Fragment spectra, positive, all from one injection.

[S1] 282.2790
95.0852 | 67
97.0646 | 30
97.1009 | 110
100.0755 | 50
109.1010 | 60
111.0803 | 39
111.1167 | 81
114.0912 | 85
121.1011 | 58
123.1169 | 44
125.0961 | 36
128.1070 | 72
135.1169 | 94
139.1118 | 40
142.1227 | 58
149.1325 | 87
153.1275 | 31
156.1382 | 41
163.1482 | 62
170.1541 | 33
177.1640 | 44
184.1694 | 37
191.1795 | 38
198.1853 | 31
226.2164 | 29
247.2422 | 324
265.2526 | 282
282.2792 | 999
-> Tentatively the lipid FA 18:1 amide (C18H35NO, [M+H]+). Retention 1487 s.
Annotated peaks: m/z 282.2792 C18H36NO+ (precursor) | m/z 265.2526 C18H33O+ (loss of NH3) | m/z 247.2422 C18H31+ (loss of H2O + NH3) | m/z 226.2164 C14H28NO+ (loss of C4H8) | m/z 198.1853 C12H24NO+ (loss of C6H12) | m/z 184.1694 C11H22NO+ (loss of C7H14) | m/z 170.1541 C10H20NO+ | m/z 156.1382 C9H18NO+ | m/z 153.1275 C10H17O+ | m/z 149.1325 C11H17+ | m/z 142.1227 C8H16NO+ | m/z 139.1118 C9H15O+ | m/z 135.1169 C10H15+ | m/z 128.1070 C7H14NO+ | m/z 125.0961 C8H13O+ | m/z 123.1169 C9H15+ | m/z 121.1011 C9H13+ | m/z 114.0912 C6H12NO+ | m/z 111.1167 C8H15+ | m/z 111.0803 C7H11O+ | m/z 109.1010 C8H13+ | m/z 100.0755 C5H10NO+ | m/z 97.1009 C7H13+ | m/z 97.0646 C6H9O+ | m/z 95.0852 C7H11+

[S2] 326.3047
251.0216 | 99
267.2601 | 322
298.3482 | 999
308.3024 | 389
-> The ion is C20H40NO2+. Much of the strong signal is not assigned to this ion. Retention 1440 s.

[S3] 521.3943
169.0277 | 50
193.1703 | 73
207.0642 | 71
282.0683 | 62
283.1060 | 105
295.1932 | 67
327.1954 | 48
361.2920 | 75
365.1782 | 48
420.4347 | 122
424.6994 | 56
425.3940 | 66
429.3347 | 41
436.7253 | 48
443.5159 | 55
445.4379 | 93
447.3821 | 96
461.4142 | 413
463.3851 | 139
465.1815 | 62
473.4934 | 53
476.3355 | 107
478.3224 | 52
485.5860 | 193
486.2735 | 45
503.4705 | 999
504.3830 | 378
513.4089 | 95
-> Best ion formula, uncertain: C30H53N2O5+. This scan alone may not settle the call. Much of the strong signal is not assigned to this ion. Retention 1481 s.

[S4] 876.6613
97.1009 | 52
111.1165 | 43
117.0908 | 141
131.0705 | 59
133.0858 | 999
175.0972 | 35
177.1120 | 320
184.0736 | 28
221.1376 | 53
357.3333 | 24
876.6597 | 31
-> Tentatively CCCCCCCCCCCCCCCCOCCOCCOCCOCCOCCOCCOCCOCCOCCOCCOCCOCCOCCOCCO or a related isomer (C44H90O15, [M+NH4]+). Likely class: Organooxygen compounds. Retention 1489 s.
Annotated peaks: m/z 876.6597 C44H94NO15+ (precursor) | m/z 221.1376 C10H21O5+ | m/z 177.1120 C8H17O4+ | m/z 133.0858 C6H13O3+ | m/z 131.0705 C6H11O3+ | m/z 117.0908 C6H13O2+ | m/z 111.1165 C8H15+ | m/z 97.1009 C7H13+
Ranked candidates for C44H90O15 [M+NH4]+: CCCCCCCCCCCCCCCCOCCOCCOCCOCCOCCOCCOCCOCCOCCOCCOCCOCCOCCOCCO, p=40% | none of these, p=60%

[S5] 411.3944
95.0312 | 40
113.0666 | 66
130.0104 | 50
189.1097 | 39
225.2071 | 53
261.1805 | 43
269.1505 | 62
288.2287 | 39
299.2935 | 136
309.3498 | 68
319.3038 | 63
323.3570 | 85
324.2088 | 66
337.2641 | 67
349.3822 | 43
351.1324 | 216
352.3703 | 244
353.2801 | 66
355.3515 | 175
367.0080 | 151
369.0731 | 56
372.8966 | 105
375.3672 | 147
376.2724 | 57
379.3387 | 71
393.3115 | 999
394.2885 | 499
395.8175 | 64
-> The ion is C25H51N2O2+. Another ion of the same compound would help confirm this. Much of the strong signal is not assigned to this ion. Retention 1430 s.

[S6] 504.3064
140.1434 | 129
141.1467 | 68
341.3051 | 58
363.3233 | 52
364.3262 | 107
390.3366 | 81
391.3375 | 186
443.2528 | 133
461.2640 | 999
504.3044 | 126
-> Tentatively the lipid LPE 18:0 (C23H48NO7P, [M+Na]+). Retention 1464 s.
Annotated peaks: m/z 504.3044 C23H48NNaO7P+ (precursor) | m/z 461.2640 C21H43NaO7P+ (loss of C2H5N) | m/z 443.2528 C21H41NaO6P+ (loss of C2H7NO) | m/z 363.3233 C22H44NaO2+ | m/z 341.3051 C21H41O3+ | m/z 140.1434 C9H18N+

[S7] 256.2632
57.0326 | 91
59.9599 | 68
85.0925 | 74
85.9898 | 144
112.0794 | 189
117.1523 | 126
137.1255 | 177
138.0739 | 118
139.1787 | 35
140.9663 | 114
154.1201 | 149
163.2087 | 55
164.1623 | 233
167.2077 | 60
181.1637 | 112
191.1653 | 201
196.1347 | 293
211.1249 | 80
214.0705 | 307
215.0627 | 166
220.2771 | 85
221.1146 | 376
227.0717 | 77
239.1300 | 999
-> Best ion formula, uncertain: C16H34NO+. Retention 1457 s.

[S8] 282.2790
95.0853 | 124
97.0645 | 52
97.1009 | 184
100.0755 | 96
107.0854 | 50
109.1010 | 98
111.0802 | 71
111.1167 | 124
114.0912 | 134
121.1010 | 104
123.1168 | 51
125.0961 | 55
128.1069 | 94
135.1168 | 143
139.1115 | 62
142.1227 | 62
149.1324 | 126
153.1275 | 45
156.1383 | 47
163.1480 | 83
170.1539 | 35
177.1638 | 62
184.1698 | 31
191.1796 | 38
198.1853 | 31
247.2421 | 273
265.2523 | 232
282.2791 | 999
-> Tentatively the lipid FA 18:1 amide (C18H35NO, [M+H]+). Retention 1433 s.
Annotated peaks: m/z 282.2791 C18H36NO+ (precursor) | m/z 265.2523 C18H33O+ (loss of NH3) | m/z 247.2421 C18H31+ (loss of H2O + NH3) | m/z 198.1853 C12H24NO+ (loss of C6H12) | m/z 184.1698 C11H22NO+ (loss of C7H14) | m/z 170.1539 C10H20NO+ | m/z 156.1383 C9H18NO+ | m/z 153.1275 C10H17O+ | m/z 149.1324 C11H17+ | m/z 142.1227 C8H16NO+ | m/z 139.1115 C9H15O+ | m/z 135.1168 C10H15+ | m/z 128.1069 C7H14NO+ | m/z 125.0961 C8H13O+ | m/z 123.1168 C9H15+ | m/z 121.1010 C9H13+ | m/z 114.0912 C6H12NO+ | m/z 111.1167 C8H15+ | m/z 111.0802 C7H11O+ | m/z 109.1010 C8H13+ | m/z 107.0854 C8H11+ | m/z 100.0755 C5H10NO+ | m/z 97.1009 C7H13+ | m/z 97.0645 C6H9O+ | m/z 95.0853 C7H11+

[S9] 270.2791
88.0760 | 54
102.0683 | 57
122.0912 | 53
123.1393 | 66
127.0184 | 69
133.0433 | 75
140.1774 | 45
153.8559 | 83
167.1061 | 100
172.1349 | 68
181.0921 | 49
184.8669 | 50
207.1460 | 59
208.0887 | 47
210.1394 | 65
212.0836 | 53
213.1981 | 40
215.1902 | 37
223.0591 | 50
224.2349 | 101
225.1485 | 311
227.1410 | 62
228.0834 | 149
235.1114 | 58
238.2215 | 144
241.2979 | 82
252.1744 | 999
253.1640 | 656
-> Best ion formula, uncertain: C17H36NO+. This scan alone may not settle the call. Retention 1464 s.

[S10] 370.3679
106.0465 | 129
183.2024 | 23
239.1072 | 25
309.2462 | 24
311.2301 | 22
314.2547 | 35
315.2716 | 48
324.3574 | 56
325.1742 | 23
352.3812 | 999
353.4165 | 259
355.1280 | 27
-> Best ion formula, uncertain: C23H48NO2+. Much of the strong signal is not assigned to this ion. Retention 1431 s.

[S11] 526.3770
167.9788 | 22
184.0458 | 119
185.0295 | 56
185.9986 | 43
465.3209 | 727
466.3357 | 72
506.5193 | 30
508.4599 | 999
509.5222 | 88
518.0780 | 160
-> Best ion formula, uncertain: C26H55NO7P+. What was isolated is the M+2 isotope of that ion. Retention 1468 s.

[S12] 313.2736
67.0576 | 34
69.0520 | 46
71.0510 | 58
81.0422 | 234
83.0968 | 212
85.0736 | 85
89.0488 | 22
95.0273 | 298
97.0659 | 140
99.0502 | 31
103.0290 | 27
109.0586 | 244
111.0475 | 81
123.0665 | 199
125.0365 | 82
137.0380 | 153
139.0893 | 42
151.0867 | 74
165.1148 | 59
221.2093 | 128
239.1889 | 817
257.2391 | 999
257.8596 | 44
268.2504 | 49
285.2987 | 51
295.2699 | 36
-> Best ion formula, uncertain: C19H37O3+. This scan alone may not settle the call. Much of the strong signal is not assigned to this ion. Retention 1472 s.

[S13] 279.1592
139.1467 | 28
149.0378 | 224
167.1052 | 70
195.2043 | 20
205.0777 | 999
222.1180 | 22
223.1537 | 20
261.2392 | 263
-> The ion is C16H23O4+. This scan alone may not settle the call. Much of the strong signal is not assigned to this ion. Retention 1476 s.

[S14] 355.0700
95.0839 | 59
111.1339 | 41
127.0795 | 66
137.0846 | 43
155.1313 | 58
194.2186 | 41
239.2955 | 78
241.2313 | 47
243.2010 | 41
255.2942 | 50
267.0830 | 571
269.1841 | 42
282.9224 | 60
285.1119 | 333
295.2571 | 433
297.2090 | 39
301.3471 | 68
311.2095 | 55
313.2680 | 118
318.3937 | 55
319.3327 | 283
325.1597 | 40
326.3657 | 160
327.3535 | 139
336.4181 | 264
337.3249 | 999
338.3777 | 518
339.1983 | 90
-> Likely siloxane background ion. This scan alone may not settle the call. Retention 1467 s.

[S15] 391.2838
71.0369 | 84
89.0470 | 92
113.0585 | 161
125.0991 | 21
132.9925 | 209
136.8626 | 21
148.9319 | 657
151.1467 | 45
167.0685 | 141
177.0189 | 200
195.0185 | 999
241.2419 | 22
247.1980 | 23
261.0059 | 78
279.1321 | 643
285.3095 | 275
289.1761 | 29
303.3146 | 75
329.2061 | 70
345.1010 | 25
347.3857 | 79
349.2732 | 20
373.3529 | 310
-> Best ion formula, uncertain: C24H39O4+. Much of the strong signal is not assigned to this ion. Retention 1458 s.

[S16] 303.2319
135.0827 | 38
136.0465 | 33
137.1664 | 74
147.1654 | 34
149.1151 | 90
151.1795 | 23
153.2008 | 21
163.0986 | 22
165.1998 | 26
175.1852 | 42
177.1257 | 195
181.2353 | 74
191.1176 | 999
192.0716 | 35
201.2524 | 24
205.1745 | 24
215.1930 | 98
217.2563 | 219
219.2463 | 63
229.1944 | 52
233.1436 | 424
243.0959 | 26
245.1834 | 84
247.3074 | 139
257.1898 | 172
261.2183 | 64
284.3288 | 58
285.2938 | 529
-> Best ion formula, uncertain: C20H31O2+. Much of the strong signal is not assigned to this ion. Retention 1443 s.

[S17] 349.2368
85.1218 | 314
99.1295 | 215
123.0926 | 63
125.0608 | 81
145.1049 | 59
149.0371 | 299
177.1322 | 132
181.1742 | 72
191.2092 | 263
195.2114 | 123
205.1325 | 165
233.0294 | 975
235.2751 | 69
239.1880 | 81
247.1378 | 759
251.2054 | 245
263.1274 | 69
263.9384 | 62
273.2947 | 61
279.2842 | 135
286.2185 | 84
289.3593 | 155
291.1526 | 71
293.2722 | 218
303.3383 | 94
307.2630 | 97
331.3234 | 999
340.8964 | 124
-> Best ion formula, uncertain: C21H33O4+. Much of the strong signal is not assigned to this ion. Retention 1449 s.

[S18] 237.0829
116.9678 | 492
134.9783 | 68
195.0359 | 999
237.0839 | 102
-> Likely calcium adduct ion: CaC8H21O3S+. Retention 1483 s.

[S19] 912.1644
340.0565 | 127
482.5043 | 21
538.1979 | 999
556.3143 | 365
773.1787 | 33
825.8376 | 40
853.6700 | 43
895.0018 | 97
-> [M+H]+ of C27H44N7O20P3S; best candidate, uncertain: 3-Hydroxy-3-methylglutaryl-CoA, CC(O)(CC(=O)O)CC(=O)SCCNC(=O)CCNC(=O)C(O)C(C)(C)COP(=O)(O)OP(=O)(O)OCC1OC(n2cnc3c(N)ncnc32)C(O)C1OP(=O)(O)O. Likely class: Fatty Acyls. Retention 1439 s.
Annotated peaks: m/z 556.3143 C25H45N6O6P+•
Ranked candidates for C27H44N7O20P3S [M+H]+: 3-Hydroxy-3-methylglutaryl-CoA, CC(O)(CC(=O)O)CC(=O)SCCNC(=O)CCNC(=O)C(O)C(C)(C)COP(=O)(O)OP(=O)(O)OCC1OC(n2cnc3c(N)ncnc32)C(O)C1OP(=O)(O)O, p=58% | 3-Hydroxyadipyl-CoA, CC(C)(COP(=O)(O)OP(=O)(O)OCC1OC(n2cnc3c(N)ncnc32)C(O)C1OP(=O)(O)O)C(O)C(=O)NCCC(=O)NCCSC(=O)CC(O)CCC(=O)O, p=9% | 2-hydroxyadipoyl-CoA, CC(C)(COP(=O)(O)OP(=O)(O)OCC1OC(n2cnc3c(N)ncnc32)C(O)C1OP(=O)(O)O)C(O)C(=O)NCCC(=O)NCCSC(=O)C(O)CCCC(=O)O, p=4% | CC(O)(CCC(=O)SCCNC(=O)CCNC(=O)C(O)C(C)(C)COP(=O)(O)OP(=O)(O)OCC1OC(n2cnc3c(N)ncnc32)C(O)C1OP(=O)(O)O)C(=O)O, p=4% | none of these, p=25%

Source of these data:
Organism or sample type: Homo sapiens
Acquired on: LTQ Orbitrap Velos
Study design: Primary human lung fibroblasts were infected with recombinant MERS coronavirus (icMERS-CoV) or mock-infected, and cells were collected over a 0 to 48 h time course for lipidomics. The design compares infected with time-matched mock cells, with five replicates per condition.
Treatment: icMERS-CoV infection
Material: primary lung fibroblasts
Method: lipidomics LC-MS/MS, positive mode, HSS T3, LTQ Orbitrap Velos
Time: 24 h
Study: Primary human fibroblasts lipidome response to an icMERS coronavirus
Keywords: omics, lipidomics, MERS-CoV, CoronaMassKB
